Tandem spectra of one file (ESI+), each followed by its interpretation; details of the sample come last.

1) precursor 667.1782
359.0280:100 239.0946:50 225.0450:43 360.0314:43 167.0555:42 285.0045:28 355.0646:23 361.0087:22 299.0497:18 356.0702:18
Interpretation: Reads as siloxane background ion. Confidence 0.95. tR 8.5 min.

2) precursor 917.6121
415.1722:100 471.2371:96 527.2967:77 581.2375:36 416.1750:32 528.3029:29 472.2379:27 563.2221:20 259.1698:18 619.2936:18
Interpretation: Tentatively CC(C)(C)c1cc(CCC(=O)OCC(CO)(COC(=O)CCc2cc(C(C)(C)C)c(O)c(C(C)(C)C)c2)COC(=O)CCc2cc(C(C)(C)C)c(O)c(C(C)(C)C)c2)cc(C(C)(C)C)c1O (C56H84O10, [M+H]+). This scan alone may not settle the call. Confidence 0.68. tR 8.6 min.
Chance of each structure for C56H84O10 [M+H]+: 68% CC(C)(C)c1cc(CCC(=O)OCC(CO)(COC(=O)CCc2cc(C(C)(C)C)c(O)c(C(C)(C)C)c2)COC(=O)CCc2cc(C(C)(C)C)c(O)c(C(C)(C)C)c2)cc(C(C)(C)C)c1O; 32% none of these

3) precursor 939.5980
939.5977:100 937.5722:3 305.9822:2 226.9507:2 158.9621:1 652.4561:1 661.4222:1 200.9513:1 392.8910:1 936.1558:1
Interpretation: Best ion formula, uncertain: C51H88O13P+. This scan alone may not settle the call. tR 8.6 min.

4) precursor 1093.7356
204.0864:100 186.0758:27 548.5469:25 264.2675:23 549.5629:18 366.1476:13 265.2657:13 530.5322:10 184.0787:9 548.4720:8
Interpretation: Tentatively CCCCCCCCCCCCCC=CC(O)C(COC1OC(CO)C(OC2OC(CO)C(O)C(OC3OC(CO)C(O)C(O)C3NC(C)=O)C2O)C(O)C1O)NC(=O)CCCCCCCCCCCCCCCCC or a related isomer (C56H104N2O18, [M+H]+). Confidence 0.51. tR 8.7 min.
Chance of each structure for C56H104N2O18 [M+H]+: 29% GA2 d18:1/18:0, CCCCCCCCCCCCCC=CC(O)C(COC1OC(CO)C(OC2OC(CO)C(OC3OC(CO)C(O)C(O)C3NC(C)=O)C(O)C2O)C(O)C1O)NC(=O)CCCCCCCCCCCCCCCCC; 12% GA2 d20:0/16:1, CCCCCCC=CCCCCCCCC(=O)NC(COC1OC(CO)C(OC2OC(CO)C(OC3OC(CO)C(O)C(O)C3NC(C)=O)C(O)C2O)C(O)C1O)C(O)CCCCCCCCCCCCCCCCC; 7% CCCCCCCCCCCCCC=CC(O)C(COC1OC(CO)C(OC2OC(CO)C(O)C(OC3OC(CO)C(O)C(O)C3NC(C)=O)C2O)C(O)C1O)NC(=O)CCCCCCCCCCCCCCCCC; 5% GA2 d18:0/18:1, CCCCCCC=CCCCCCCCCCC(=O)NC(COC1OC(CO)C(OC2OC(CO)C(OC3OC(CO)C(O)C(O)C3NC(C)=O)C(O)C2O)C(O)C1O)C(O)CCCCCCCCCCCCCCC; 47% none of these

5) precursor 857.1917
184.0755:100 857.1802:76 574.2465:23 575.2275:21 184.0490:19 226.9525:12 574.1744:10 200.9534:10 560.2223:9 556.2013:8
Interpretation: Reads as siloxane background ion. This scan alone may not settle the call. Confidence 0.93. tR 8.7 min.

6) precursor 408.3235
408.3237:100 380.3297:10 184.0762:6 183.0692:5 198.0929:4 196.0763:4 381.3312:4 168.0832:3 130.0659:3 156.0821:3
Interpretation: Mass differences fit CO to 380.3297. Low-mass fragments fit 156.0821 C11H10N+, 130.0659 C9H8N+. tR 8.8 min.

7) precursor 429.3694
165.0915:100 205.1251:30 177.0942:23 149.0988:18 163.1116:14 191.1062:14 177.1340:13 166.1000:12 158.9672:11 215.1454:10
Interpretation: Best ion formula, uncertain: C29H49O2+. Confidence 0.74. tR 8.8 min.

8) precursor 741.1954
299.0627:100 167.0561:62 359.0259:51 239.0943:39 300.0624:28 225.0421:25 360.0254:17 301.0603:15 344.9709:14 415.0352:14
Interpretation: Reads as siloxane background ion. Confidence 0.95. tR 8.9 min.

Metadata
Source given for the study: animalia
Instrument: maXis
Preparation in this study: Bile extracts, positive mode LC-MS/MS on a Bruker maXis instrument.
Material: bile
Method: positive mode LC-MS/MS, maXis
Title: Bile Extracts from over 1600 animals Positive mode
